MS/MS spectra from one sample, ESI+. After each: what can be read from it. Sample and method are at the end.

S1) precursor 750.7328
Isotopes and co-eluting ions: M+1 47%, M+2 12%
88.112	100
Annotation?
Best ion formula, uncertain: C48H96NO4+. This scan alone may not settle the call. Confidence 0.84. RT 1217 s. Energy setting: 30.

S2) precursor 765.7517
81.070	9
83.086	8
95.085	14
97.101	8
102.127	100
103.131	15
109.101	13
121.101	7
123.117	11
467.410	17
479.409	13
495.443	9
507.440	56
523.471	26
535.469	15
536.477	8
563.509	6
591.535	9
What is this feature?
Small ions: 123.117 C9H15+, 121.101 C9H13+, 109.101 C8H13+, 102.127 C6H16N+, 97.101 C7H13+, 95.085 C7H11+, 83.086 C6H11+, 81.070 C6H9+. The spectrum may be mixed. RT 1217 s. Energy setting: 30.

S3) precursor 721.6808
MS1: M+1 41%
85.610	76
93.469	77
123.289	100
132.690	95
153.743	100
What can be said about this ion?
Best ion formula, uncertain: C45H89N2O4+. This ion alone may not settle the call. Much of the strong signal is not assigned to this ion. RT 1217 s. Energy setting: 30.

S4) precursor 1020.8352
121.964	18	CHNO4P+
135.117	23	C10H15+
229.190	16
236.776	15
307.299	25	C21H39O+
310.309	100	C20H40NO+
613.561	20
658.560	34
709.353	16
What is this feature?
Ion C61H115NO8P+, likely [M+H]+ of C61H114NO8P; structure open. Likely class: Glycerophospholipids. Confidence 0.81. RT 1217 s. Energy setting: 30.
Possible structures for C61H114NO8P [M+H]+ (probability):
  0.14 CCCCC=CCCCCCCCCCCCCOCC(COP(=O)(O)OCCNC(=O)CCCCCCCCCCCCCCCCC)OC(=O)CCCCCCC=CCC=CCC=CCCCCC
  0.08 CCC=CCC=CCC=CCCCCCCCC(=O)OC(COCCCCCCCCCCC=CCCCCCCCC)COP(=O)(O)OCCNC(=O)CCCCCCCCCCCCCCCCC
  0.78 something else

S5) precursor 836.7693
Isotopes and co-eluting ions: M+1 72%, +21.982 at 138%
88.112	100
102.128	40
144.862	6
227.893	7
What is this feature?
Best ion formula, uncertain: C52H102NO6+. Confidence 0.83. RT 1217 s. Energy setting: 30.

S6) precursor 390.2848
57.070	11	C4H9+
71.086	11	C5H11+
88.112	16	C5H14N+
149.023	100	C8H5O3+
167.033	12	C8H7O4+
Best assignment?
Best ion formula, uncertain: C20H40NO6+. This ion alone may not settle the call. Confidence 0.77. The spectrum may be mixed. RT 1217 s. Energy setting: 30.

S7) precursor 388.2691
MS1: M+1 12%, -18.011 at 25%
88.112	100	C5H14N+
90.105	6
102.128	19	C6H16N+
183.822	7
339.380	7
Annotation?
Best ion formula, uncertain: C20H38NO6+. This scan alone may not settle the call. Confidence 0.79. RT 1217 s. Energy setting: 30.

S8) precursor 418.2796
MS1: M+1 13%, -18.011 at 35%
74.096	19	C4H12N+
88.112	100	C5H14N+
102.128	36	C6H16N+
135.822	11
149.096	11	C10H13O+
382.665	11
Identity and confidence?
Best ion formula, uncertain: C21H40NO7+. This scan alone may not settle the call. Confidence 0.76. RT 1218 s. Energy setting: 30.

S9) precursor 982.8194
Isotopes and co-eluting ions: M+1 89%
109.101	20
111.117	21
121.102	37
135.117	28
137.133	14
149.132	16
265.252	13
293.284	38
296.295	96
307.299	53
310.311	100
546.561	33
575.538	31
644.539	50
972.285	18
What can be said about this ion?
Small ions: 149.132 C11H17+, 111.117 C8H15+, 109.101 C8H13+. RT 1218 s. Energy setting: 30.

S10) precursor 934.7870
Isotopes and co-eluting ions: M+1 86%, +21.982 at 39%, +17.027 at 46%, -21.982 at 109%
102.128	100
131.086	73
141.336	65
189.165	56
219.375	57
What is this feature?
Best ion formula, uncertain: C60H104NO6+. This scan alone may not settle the call. RT 1218 s. Energy setting: 30.

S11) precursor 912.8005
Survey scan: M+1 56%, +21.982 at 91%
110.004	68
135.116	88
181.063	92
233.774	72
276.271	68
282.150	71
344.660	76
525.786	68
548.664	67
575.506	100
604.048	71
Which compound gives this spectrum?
Best ion formula, uncertain: C58H106NO6+. RT 1218 s. Energy setting: 30.

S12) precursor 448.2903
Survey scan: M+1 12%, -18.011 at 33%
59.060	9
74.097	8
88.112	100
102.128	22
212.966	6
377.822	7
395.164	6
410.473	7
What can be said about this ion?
Small ions: 102.128 C6H16N+, 88.112 C5H14N+, 74.097 C4H12N+, 59.060 C2H7N2+. RT 1218 s. Energy setting: 30.

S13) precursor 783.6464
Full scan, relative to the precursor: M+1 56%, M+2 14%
87.072	5
135.117	2	C10H15+
239.201	2	C15H27O2+
383.806	2
441.344	2
465.399	2
493.426	4
515.406	5	C31H56NaO4+
519.439	2
521.455	5	C33H61O4+
533.453	2	C32H62NaO4+
535.484	2	C36H64NaO+
541.424	2
543.439	4	C35H59O4+
555.442	2
561.485	2
783.647	100	C48H88NaO6+ precursor
What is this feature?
Ion C48H88NaO6+, likely [M+Na]+ of C48H88O6; structure open. Likely class: Glycerolipids. This scan alone may not settle the call. Confidence 0.85. RT 1219 s. Energy setting: 30.

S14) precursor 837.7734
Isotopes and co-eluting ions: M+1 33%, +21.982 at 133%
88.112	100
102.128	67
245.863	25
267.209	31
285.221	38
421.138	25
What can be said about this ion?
Best ion formula, uncertain: C52H102NO6+. What was isolated is the M+1 isotope of that ion. Confidence 0.74. RT 1219 s. Energy setting: 30.

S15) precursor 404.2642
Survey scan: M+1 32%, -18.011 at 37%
88.112	100	C5H14N+
98.011	13
102.128	21	C6H16N+
159.853	12
180.965	11
220.935	11
Annotation?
Best ion formula, uncertain: C20H38NO7+. This scan alone may not settle the call. Confidence 0.85. RT 1219 s. Energy setting: 30.

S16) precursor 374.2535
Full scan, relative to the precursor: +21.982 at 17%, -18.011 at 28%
88.112	100	C5H14N+
102.128	54	C6H16N+
167.991	16
247.045	17
289.905	22
Annotation?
Best ion formula, uncertain: C19H36NO6+. This scan alone may not settle the call. Confidence 0.83. RT 1219 s. Energy setting: 30.

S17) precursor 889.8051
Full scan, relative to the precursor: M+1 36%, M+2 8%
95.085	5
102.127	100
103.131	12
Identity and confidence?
Composition C56H106NO6+; not identified further. What was isolated is the M+1 isotope of that ion. Confidence 0.92. RT 1219 s. Energy setting: 30.

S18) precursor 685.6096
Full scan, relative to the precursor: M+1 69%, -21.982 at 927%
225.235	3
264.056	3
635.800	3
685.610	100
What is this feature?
Composition C43H82NaO4+; not identified further. This ion alone may not settle the call. RT 1219 s. Energy setting: 30.

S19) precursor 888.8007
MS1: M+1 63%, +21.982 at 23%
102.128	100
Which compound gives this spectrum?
Best ion formula, uncertain: C56H106NO6+. Confidence 0.68. RT 1220 s. Energy setting: 30.

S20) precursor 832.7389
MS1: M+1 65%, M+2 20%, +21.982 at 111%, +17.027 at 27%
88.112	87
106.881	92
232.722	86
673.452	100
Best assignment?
Best ion formula, uncertain: C52H98NO6+. Much of the strong signal is not assigned to this ion. RT 1220 s. Energy setting: 30.

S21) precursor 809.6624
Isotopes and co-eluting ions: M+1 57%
89.963	5
95.085	3	C7H11+
109.101	2	C8H13+
121.101	1	C9H13+
135.117	2	C10H15+
519.439	4
527.401	2
533.458	4
541.420	4
547.474	2
555.440	4	C36H59O4+
561.486	5
569.459	3
583.468	5	C36H64NaO4+
609.488	2
699.719	2
709.559	2
809.663	100	C50H90NaO6+ precursor
Identity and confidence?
Composition C50H90NaO6+; not identified further. Likely class: Glycerolipids. Confidence 0.99. RT 1220 s. Energy setting: 30.

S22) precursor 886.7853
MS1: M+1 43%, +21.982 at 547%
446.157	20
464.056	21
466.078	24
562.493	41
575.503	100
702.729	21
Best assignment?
Best ion formula, uncertain: C56H104NO6+. RT 1220 s. Energy setting: 30.

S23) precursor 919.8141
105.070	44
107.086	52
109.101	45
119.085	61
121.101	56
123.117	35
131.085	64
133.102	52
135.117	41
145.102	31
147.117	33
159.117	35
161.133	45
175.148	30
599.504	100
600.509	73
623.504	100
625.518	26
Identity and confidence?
Composition C57H108NO7+; not identified further. Likely class: Glycerolipids. What was isolated is the M+1 isotope of that ion. Confidence 0.95. The spectrum may be mixed. RT 1220 s. Energy setting: 30.

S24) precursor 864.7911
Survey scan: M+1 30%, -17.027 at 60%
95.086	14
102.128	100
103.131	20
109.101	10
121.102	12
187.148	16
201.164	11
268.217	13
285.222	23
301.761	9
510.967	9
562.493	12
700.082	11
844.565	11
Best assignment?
Best ion formula, uncertain: C54H104NO6+. What was isolated is the M+2 isotope of that ion. Confidence 0.83. RT 1221 s. Energy setting: 30.

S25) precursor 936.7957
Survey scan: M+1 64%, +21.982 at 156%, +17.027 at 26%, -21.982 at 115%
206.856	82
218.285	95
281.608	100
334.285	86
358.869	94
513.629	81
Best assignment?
Best ion formula, uncertain: C58H107NNaO6+. This ion alone may not settle the call. Much of the strong signal is not assigned to this ion. RT 1221 s. Energy setting: 30.

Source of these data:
Organism: Caenorhabditis elegans
Instrument: Thermo Orbitrap ID-X Tribrid
Study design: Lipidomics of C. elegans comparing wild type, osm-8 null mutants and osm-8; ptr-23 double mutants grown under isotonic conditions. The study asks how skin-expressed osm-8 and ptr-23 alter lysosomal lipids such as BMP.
This injection: material: whole worms (day 1 adults); medium: NGM plates with OP50, 51 mM NaCl; genotype: osm-8(dr170) ptr-23(dr180) double mutant; time: day 1 adult; method: positive mode lipidomics, C18
Title: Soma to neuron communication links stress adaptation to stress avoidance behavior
